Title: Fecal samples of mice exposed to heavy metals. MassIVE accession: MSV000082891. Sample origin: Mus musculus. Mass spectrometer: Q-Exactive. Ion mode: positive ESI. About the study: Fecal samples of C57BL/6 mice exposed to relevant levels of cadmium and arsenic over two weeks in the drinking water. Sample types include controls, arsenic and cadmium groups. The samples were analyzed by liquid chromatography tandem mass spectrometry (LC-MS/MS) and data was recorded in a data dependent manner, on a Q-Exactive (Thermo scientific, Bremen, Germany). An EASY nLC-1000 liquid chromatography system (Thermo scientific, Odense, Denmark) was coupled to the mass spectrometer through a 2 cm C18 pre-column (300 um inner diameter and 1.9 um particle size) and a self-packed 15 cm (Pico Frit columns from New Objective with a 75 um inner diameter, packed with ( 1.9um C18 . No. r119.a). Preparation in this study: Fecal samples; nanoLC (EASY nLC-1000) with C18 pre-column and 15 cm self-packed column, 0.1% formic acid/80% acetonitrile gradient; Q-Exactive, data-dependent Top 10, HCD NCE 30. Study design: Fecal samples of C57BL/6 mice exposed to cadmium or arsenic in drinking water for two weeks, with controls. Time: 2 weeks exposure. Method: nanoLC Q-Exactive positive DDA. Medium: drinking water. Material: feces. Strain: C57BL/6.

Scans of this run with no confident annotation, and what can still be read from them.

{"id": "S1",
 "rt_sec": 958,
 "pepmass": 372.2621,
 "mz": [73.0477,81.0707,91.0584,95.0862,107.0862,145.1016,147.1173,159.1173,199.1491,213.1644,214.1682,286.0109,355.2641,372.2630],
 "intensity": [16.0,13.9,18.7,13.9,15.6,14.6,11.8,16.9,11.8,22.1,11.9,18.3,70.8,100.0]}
Best ion formula, uncertain: C24H35O3+. The selected precursor is its M+1 isotope peak.

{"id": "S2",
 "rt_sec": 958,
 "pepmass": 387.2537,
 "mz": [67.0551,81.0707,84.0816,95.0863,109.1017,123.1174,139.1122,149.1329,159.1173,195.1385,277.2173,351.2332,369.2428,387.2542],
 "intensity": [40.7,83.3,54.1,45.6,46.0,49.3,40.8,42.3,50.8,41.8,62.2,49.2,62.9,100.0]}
Mass differences fit 2 H2O to 351.2332. Small ions: 159.1173 C12H15+, 149.1329 C11H17+, 139.1122 C9H15O+, 123.1174 C9H15+, 109.1017 C8H13+, 95.0863 C7H11+, 84.0816 C5H10N+, 81.0707 C6H9+, 67.0551 C5H7+.

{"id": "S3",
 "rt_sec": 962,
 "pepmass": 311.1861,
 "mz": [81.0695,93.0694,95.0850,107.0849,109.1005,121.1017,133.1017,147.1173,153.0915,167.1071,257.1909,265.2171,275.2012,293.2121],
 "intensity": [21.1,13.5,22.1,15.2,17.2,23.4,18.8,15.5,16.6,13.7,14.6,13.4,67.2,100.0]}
Best ion formula, uncertain: C17H27O5+.

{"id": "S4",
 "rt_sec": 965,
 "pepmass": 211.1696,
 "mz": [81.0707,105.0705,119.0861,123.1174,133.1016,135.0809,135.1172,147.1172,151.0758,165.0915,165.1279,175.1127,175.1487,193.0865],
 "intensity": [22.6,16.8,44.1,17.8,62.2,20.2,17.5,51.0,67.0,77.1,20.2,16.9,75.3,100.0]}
C13H23O2+; most likely C13H22O2 as [M+H]+. No structure assigned.

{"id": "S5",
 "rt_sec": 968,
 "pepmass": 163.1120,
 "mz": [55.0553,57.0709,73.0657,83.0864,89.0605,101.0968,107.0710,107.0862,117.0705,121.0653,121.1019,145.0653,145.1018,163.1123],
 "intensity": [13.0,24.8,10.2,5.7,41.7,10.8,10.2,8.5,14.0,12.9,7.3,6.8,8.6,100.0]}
Composition C11H15O+; not identified further.
Assigned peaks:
55.0553 C4H7+
57.0709 C4H9+
73.0657 C4H9O+ (C7H6 lost)
83.0864 C6H11+ (C5H4O lost)
107.0862 C8H11+ (C3H4O lost)
117.0705 C9H9+ (C2H6O lost)
121.0653 C8H9O+ (C3H6 lost)
121.1019 C9H13+ (C2H2O lost)
145.1018 C11H13+ (H2O lost)
163.1123 C11H15O+ precursor

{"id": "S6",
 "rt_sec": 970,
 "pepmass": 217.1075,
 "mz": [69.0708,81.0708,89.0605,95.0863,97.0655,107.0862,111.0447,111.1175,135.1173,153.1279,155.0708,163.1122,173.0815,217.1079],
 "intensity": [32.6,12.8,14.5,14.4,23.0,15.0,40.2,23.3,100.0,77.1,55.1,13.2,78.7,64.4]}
Best ion formula, uncertain: C10H17O5+.
Assigned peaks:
69.0708 C5H9+
81.0708 C6H9+
89.0605 C4H9O2+
95.0863 C7H11+
97.0655 C6H9O+
107.0862 C8H11+
111.0447 C6H7O2+
111.1175 C8H15+
155.0708 C8H11O3+ (C2H6O2 lost)
173.0815 C8H13O4+ (C2H4O lost)
217.1079 C10H17O5+ precursor

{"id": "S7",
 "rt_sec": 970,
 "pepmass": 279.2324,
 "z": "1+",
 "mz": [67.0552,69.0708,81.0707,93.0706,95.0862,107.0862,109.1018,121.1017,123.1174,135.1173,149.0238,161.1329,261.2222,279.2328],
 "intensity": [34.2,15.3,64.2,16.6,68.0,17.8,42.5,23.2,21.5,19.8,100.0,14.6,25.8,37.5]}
Composition C18H31O2+; not identified further. Class: Fatty Acyls.
Assigned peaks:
67.0552 C5H7+
69.0708 C5H9+
81.0707 C6H9+
93.0706 C7H9+
95.0862 C7H11+
107.0862 C8H11+
109.1018 C8H13+
121.1017 C9H13+
123.1174 C9H15+
135.1173 C10H15+
161.1329 C12H17+
261.2222 C18H29O+ (H2O lost)
279.2328 C18H31O2+ precursor

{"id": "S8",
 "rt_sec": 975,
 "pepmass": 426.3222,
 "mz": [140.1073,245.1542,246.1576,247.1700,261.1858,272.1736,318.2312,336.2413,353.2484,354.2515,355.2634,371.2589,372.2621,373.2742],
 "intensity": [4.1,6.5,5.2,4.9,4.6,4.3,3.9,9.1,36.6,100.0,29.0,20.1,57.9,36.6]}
Best ion formula, uncertain: C24H44NO5+. Some main peaks are unassigned, so the spectrum may be mixed.
